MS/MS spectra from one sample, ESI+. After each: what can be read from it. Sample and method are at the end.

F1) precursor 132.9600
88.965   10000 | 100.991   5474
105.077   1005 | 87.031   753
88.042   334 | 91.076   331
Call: Reads as inorganic or metal-containing ion. This scan alone may not settle the call. Estimated probability 0.78. tR 14.2 min.

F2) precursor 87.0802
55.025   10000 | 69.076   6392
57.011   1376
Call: The ion is C5H11O+. This scan alone may not settle the call. Some main peaks are unassigned, so the spectrum may be mixed. tR 14.2 min.

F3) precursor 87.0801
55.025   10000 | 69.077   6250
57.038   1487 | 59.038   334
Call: The ion is C5H11O+. This scan alone may not settle the call. Some main peaks are unassigned, so the spectrum may be mixed. tR 14.2 min.

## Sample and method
Organism or sample type: Homo sapiens
Instrument: LTQ Orbitrap Velos (Thermo Scientific)
Sample: material: maternal plasma
Study: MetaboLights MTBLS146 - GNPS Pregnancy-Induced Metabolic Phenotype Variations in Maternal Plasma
Keywords: Homo sapiens
